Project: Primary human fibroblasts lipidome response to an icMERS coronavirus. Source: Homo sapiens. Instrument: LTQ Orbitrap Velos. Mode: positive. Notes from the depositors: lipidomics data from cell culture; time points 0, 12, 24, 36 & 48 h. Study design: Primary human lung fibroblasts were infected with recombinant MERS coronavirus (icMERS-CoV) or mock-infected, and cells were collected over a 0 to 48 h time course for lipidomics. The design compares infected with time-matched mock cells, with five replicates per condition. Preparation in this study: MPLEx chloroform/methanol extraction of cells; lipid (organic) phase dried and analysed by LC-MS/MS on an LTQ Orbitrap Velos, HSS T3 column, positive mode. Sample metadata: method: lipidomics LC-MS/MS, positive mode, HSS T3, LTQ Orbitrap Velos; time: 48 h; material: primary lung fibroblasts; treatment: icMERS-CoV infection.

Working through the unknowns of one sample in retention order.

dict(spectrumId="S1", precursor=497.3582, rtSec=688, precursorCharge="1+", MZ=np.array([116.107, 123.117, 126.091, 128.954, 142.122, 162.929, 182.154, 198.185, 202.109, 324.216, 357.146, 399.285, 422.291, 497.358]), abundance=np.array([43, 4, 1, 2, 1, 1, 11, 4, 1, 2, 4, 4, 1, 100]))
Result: Formula candidates: C27H49N2O6+ (score 0.72, explains 71%). Under C27H49N2O6+: assigned ions: 399.285 C21H39N2O5+, 324.216 C18H30NO4+, 198.185 C12H24NO+, 182.154 C11H20NO+, 123.117 C9H15+, 116.107 C6H14NO+.

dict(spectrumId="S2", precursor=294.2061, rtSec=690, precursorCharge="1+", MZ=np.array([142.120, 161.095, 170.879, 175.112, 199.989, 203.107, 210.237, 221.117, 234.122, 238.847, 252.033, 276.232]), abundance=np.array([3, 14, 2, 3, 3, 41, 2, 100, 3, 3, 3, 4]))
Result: C17H28NO3+; most likely C17H24O3 as [M+NH4]+. No structure assigned. Likely class: Benzene and substituted derivatives.
Peak formulas, by exact mass: m/z 221.117 C13H17O3+ (loss of C4H11N); m/z 161.095 C11H13O+ (loss of C6H15NO2)

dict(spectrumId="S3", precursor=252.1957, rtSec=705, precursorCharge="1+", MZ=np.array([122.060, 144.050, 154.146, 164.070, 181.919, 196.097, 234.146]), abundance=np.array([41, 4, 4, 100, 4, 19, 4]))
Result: Composition C15H26NO2+; not identified further. A better scan would help confirm this.

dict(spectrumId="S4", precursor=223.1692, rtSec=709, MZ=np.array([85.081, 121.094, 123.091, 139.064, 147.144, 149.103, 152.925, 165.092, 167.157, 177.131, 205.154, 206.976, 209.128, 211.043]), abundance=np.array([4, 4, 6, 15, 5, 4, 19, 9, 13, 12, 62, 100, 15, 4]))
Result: Tentative composition C14H23O2+. A better scan would help confirm this. Much of the strong signal is not assigned to this ion.

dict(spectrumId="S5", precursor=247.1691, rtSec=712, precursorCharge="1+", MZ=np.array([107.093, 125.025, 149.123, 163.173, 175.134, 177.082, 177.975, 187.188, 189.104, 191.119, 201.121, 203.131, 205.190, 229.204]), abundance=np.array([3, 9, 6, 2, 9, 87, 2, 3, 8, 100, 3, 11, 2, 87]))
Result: Composition C16H23O2+; not identified further. A better scan would help confirm this. Much of the strong signal is not assigned to this ion.

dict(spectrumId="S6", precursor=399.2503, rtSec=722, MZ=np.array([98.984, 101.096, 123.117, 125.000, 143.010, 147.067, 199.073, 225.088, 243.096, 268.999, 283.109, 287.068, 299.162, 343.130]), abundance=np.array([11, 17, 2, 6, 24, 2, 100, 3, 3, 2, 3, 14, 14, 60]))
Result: [M+H]+ of C18H39O7P, probably Tri(butoxyethyl)phosphate, CCCCOCCOP(=O)(OCCOCCCC)OCCOCCCC.
Peak formulas, by exact mass: m/z 299.162 C12H28O6P+ (piece *OP(=O)(OCCOCCCC)OCCOCCCC); m/z 199.073 C6H16O5P+; m/z 143.010 C2H8O5P+; m/z 125.000 C2H6O4P+; m/z 101.096 C6H13O+ (piece *CCOCCCC); m/z 98.984 H4O4P+
Chance of each structure for C18H39O7P [M+H]+: Tri(butoxyethyl)phosphate, CCCCOCCOP(=O)(OCCOCCCC)OCCOCCCC: 87%; something else: 13%

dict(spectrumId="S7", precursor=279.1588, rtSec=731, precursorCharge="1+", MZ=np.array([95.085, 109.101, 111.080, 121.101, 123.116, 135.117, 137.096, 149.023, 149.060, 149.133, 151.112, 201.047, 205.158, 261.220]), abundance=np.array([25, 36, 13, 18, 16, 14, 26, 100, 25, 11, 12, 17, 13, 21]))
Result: C16H23O4+; most likely C16H22O4 as [M+H]+. No structure assigned. Likely class: Benzene and substituted derivatives.
Peak formulas, by exact mass: m/z 205.158 C14H21O+ (loss of C2H2O3); m/z 151.112 C10H15O+ (loss of C6H8O3); m/z 149.133 C11H17+ (loss of C5H6O4); m/z 149.060 C9H9O2+ (loss of C7H14O2); m/z 149.023 C8H5O3+ (loss of C8H18O); m/z 137.096 C9H13O+ (loss of C7H10O3); m/z 135.117 C10H15+ (loss of C6H8O4); m/z 123.116 C9H15+ (loss of C7H8O4); m/z 121.101 C9H13+ (loss of C7H10O4); m/z 111.080 C7H11O+ (loss of C9H12O3); m/z 109.101 C8H13+ (loss of C8H10O4); m/z 95.085 C7H11+ (loss of C9H12O4)
Chance of each structure for C16H22O4 [M+H]+: Dibutyl phthalate, CCCCOC(=O)c1ccccc1C(=O)OCCCC: 20%; Diisobutyl phthalate, CC(C)COC(=O)c1ccccc1C(=O)OCC(C)C: 9%; Octyl hydrogen phthalate, CCCCCCCCOC(=O)c1ccccc1C(=O)O: 5%; Di-tert-butyl phthalate, CC(C)(C)OC(=O)c1ccccc1C(=O)OC(C)(C)C: 4%; MEHP, CCCCC(CC)COC(=O)c1ccccc1C(=O)O: 4%; something else: 58%

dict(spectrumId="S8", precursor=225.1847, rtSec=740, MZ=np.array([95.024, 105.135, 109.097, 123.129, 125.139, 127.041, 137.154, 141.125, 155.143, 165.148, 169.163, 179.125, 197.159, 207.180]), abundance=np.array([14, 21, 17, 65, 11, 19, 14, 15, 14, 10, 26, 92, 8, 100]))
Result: Composition C14H25O2+; not identified further. A better scan would help confirm this. Much of the strong signal is not assigned to this ion.

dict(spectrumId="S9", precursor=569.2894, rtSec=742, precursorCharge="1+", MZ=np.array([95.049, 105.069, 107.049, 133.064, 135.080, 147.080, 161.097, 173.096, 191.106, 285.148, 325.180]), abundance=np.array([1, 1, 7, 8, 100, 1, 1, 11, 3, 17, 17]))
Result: Tentatively CC(C)(c1ccc(O)cc1)c1ccc(OCC(O)COc2ccc(C(C)(C)c3ccc(OCC4CO4)cc3)cc2)cc1 or a related isomer (C36H40O6, [M+H]+).
Peak formulas, by exact mass: m/z 325.180 C21H25O3+; m/z 285.148 C18H21O3+; m/z 173.096 C12H13O+; m/z 135.080 C9H11O+; m/z 133.064 C9H9O+; m/z 107.049 C7H7O+
Chance of each structure for C36H40O6 [M+H]+: CC1(C)c2ccc(cc2)OCC(O)COc2ccc(cc2)C(C)(C)c2ccc(cc2)OCC(O)COc2ccc1cc2: 30%; CC(C)(c1ccc(O)cc1)c1ccc(OCC(O)COc2ccc(C(C)(C)c3ccc(OCC4CO4)cc3)cc2)cc1: 25%; something else: 45%

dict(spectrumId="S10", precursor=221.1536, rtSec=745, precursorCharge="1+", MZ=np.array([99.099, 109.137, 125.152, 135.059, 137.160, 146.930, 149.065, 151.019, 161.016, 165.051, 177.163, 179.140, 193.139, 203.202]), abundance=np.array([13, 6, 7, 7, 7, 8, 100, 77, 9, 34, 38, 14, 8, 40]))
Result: Composition C14H21O2+; not identified further. A better scan would help confirm this. Much of the strong signal is not assigned to this ion.

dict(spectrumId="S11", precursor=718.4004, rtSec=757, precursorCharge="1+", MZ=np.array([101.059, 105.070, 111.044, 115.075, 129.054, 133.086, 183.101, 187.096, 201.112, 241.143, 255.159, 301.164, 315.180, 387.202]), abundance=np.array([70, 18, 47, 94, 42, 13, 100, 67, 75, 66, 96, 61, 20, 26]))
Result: Tentative composition C35H60NO14+.
Peak formulas, by exact mass: m/z 387.202 C19H31O8+; m/z 315.180 C16H27O6+; m/z 301.164 C15H25O6+; m/z 255.159 C14H23O4+; m/z 241.143 C13H21O4+; m/z 201.112 C10H17O4+; m/z 187.096 C9H15O4+; m/z 183.101 C10H15O3+; m/z 133.086 C6H13O3+; m/z 129.054 C6H9O3+; m/z 115.075 C6H11O2+; m/z 111.044 C6H7O2+; m/z 105.070 C8H9+; m/z 101.059 C5H9O2+
Chance of each structure for C35H56O14 [M+NH4]+: O=C1CCCCOC(=O)CCCCC(=O)OCCCCOC(=O)CCCCC(=O)OCCCCOC(=O)CCCCC(=O)OCCCCO1 (in silico): 9%; CCC1CC(=O)OC(CC)CC(=O)OC(CC)CC(=O)OC(CC)CC(=O)OC(CC)CC(=O)OC(CC)CC(=O)OC(CC)CC(=O)O1: 5%; something else: 86%

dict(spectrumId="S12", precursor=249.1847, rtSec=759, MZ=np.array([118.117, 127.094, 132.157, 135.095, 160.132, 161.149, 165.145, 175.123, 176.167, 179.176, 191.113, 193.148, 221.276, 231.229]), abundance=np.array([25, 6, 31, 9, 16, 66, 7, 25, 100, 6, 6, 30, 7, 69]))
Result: Composition C16H25O2+; not identified further. A better scan would help confirm this. Much of the strong signal is not assigned to this ion.

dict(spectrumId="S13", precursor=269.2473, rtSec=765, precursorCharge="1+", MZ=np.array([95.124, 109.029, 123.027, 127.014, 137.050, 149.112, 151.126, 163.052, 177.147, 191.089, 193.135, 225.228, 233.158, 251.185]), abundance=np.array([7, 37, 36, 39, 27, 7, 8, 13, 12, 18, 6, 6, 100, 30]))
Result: Tentative composition C17H33O2+. Much of the strong signal is not assigned to this ion.

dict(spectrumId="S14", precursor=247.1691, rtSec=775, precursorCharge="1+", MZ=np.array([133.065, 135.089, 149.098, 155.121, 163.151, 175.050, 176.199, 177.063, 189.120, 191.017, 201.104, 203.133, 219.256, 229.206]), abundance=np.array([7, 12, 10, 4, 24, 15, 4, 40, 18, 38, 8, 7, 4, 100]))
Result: Composition C16H23O2+; not identified further. A better scan would help confirm this. Much of the strong signal is not assigned to this ion.

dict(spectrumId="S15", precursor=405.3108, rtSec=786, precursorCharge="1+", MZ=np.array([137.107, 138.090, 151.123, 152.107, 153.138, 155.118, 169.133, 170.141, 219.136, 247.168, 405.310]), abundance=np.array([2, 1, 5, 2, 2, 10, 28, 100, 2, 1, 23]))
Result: Formula candidates: C24H41N2O3+ (score 0.88, explains 87%). The first would be C24H40N2O3 as [M+H]+. Under C24H41N2O3+: peaks explained: 169.133 C9H17N2O+, 155.118 C8H15N2O+, 151.123 C9H15N2+.

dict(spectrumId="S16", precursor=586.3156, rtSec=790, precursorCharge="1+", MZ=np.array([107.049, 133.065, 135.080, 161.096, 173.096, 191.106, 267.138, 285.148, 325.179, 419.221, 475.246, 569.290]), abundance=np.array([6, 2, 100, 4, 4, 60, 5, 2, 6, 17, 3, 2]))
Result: [M+NH4]+ of C36H40O6; best candidate, uncertain: CC(C)(c1ccc(O)cc1)c1ccc(OCC(O)COc2ccc(C(C)(C)c3ccc(OCC4CO4)cc3)cc2)cc1.
Peak formulas, by exact mass: m/z 419.221 C27H31O4+ (loss of C9H13NO2); m/z 325.179 C21H25O3+; m/z 267.138 C18H19O2+; m/z 191.106 C12H15O2+; m/z 135.080 C9H11O+; m/z 107.049 C7H7O+
Chance of each structure for C36H40O6 [M+NH4]+: CC(C)(c1ccc(O)cc1)c1ccc(OCC(O)COc2ccc(C(C)(C)c3ccc(OCC4CO4)cc3)cc2)cc1: 57%; CC1(C)c2ccc(cc2)OCC(O)COc2ccc(cc2)C(C)(C)c2ccc(cc2)OCC(O)COc2ccc1cc2: 12%; something else: 31%

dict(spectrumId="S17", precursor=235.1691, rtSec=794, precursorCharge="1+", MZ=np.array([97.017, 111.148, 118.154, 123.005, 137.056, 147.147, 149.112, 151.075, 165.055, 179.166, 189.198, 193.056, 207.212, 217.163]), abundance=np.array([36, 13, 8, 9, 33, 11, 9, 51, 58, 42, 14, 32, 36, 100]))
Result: Tentative composition C15H23O2+. Much of the strong signal is not assigned to this ion.

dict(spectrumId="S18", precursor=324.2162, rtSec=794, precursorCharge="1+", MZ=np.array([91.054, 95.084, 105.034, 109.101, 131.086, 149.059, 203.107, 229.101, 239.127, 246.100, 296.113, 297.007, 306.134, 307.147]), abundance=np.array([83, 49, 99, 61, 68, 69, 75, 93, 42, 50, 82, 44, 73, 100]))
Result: Tentative composition C18H30NO4+.

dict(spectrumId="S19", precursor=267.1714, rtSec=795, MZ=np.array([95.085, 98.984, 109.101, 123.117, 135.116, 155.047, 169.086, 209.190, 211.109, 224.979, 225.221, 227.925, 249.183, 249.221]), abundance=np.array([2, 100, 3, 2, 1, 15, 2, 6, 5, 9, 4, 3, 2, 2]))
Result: [M+H]+ of C12H27O4P, probably Tributyl phosphate, CCCCOP(=O)(OCCCC)OCCCC.
Peak formulas, by exact mass: m/z 211.109 C8H20O4P+ (piece *OP(=O)(OCCCC)OCCCC); m/z 155.047 C4H12O4P+ (loss of C8H16); m/z 98.984 H4O4P+ (loss of C12H24)
Chance of each structure for C12H27O4P [M+H]+: Tributyl phosphate, CCCCOP(=O)(OCCCC)OCCCC: 89%; something else: 11%

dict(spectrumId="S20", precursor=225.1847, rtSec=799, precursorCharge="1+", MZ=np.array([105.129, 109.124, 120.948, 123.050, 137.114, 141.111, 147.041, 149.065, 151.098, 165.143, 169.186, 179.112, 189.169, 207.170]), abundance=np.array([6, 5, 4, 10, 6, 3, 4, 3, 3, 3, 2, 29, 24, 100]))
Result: Tentative composition C14H25O2+.

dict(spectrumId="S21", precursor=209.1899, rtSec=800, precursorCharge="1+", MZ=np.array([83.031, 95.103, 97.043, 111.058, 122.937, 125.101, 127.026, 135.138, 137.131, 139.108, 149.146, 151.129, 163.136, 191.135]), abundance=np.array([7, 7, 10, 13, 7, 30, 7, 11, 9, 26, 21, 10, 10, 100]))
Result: Composition C14H25O+; not identified further. A better scan would help confirm this. Much of the strong signal is not assigned to this ion.

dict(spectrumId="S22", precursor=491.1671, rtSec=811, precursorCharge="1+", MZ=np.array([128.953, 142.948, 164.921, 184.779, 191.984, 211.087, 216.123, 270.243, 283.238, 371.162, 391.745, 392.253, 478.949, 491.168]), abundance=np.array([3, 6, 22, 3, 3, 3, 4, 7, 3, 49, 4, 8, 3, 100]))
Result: Tentative composition C26H28NaO8+. This ion alone may not settle the call.

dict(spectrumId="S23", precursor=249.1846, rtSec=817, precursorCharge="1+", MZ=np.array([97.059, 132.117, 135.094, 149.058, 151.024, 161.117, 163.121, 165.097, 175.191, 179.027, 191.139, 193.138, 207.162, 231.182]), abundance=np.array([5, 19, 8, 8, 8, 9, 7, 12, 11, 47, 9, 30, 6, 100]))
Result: Composition C16H25O2+; not identified further. A better scan would help confirm this. Much of the strong signal is not assigned to this ion.

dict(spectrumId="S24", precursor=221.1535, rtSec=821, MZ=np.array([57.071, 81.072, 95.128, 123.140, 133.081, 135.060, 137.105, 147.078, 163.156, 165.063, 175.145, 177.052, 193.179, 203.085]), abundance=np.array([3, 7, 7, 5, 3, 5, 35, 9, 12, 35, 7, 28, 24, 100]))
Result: Composition C14H21O2+; not identified further. A better scan would help confirm this. Much of the strong signal is not assigned to this ion.

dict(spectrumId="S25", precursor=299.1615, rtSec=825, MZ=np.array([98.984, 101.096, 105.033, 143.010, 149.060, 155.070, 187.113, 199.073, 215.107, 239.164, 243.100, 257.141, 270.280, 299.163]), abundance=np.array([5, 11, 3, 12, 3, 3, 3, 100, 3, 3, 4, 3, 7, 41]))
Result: [M+H]+ of C12H27O6P; best candidate, uncertain: Bis(2-butoxyethyl) hydrogen phosphate, CCCCOCCOP(=O)(O)OCCOCCCC. Likely class: Organic phosphoric acids and derivatives.
Peak formulas, by exact mass: m/z 299.163 C12H28O6P+ (precursor); m/z 199.073 C6H16O5P+ (loss of C6H12O); m/z 143.010 C2H8O5P+ (loss of C10H20O); m/z 101.096 C6H13O+ (loss of C6H15O5P); m/z 98.984 H4O4P+
Chance of each structure for C12H27O6P [M+H]+: Bis(2-butoxyethyl) hydrogen phosphate, CCCCOCCOP(=O)(O)OCCOCCCC: 51%; bis(1-butoxyethyl) hydrogen phosphate, CCCCOC(C)OP(=O)(O)OC(C)OCCCC: 3%; something else: 46%

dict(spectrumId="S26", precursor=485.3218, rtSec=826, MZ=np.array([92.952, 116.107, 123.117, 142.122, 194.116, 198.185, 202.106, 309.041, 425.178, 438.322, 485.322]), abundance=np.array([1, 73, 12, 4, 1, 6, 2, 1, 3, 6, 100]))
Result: Tentative composition C25H45N2O7+.
Peak formulas, by exact mass: m/z 485.322 C25H45N2O7+ (precursor); m/z 198.185 C12H24NO+; m/z 142.122 C8H16NO+; m/z 123.117 C9H15+; m/z 116.107 C6H14NO+

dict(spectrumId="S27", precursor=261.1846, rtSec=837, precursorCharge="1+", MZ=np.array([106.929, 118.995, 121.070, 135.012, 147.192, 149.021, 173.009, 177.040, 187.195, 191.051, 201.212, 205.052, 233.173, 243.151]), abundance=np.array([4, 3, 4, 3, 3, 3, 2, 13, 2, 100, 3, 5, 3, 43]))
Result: Composition C17H25O2+; not identified further. A better scan would help confirm this. Much of the strong signal is not assigned to this ion.

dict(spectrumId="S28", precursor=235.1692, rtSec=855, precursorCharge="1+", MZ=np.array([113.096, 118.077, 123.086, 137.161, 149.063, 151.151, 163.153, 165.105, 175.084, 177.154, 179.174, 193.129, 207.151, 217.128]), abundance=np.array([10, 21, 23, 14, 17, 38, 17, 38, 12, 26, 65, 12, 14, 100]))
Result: Composition C15H23O2+; not identified further. A better scan would help confirm this. Much of the strong signal is not assigned to this ion.

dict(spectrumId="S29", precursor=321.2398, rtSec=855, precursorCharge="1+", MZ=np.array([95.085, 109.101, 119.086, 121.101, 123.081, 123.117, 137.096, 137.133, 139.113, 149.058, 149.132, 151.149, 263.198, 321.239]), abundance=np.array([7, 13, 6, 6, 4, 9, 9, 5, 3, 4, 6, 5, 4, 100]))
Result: C18H34NaO3+; most likely C18H34O3 as [M+Na]+. No structure assigned. A better scan would help confirm this.
Peak formulas, by exact mass: m/z 321.239 C18H34NaO3+ (precursor); m/z 263.198 C15H28NaO2+ (loss of C3H6O); m/z 149.132 C11H17+ (loss of C7H17NaO3); m/z 137.133 C10H17+ (loss of C8H17NaO3); m/z 137.096 C9H13O+ (loss of C9H21NaO2); m/z 123.117 C9H15+ (loss of C9H19NaO3); m/z 123.081 C8H11O+ (loss of C10H23NaO2); m/z 121.101 C9H13+; m/z 119.086 C9H11+; m/z 109.101 C8H13+; m/z 95.085 C7H11+
Chance of each structure for C18H34O3 [M+Na]+: FA 18:1+1O, CCCCCCCCC1OC1CCCCCCCC(=O)O: 18%; rosaprostol, CCCCCCC1CCC(O)C1CCCCCCC(=O)O: 3%; something else: 79%
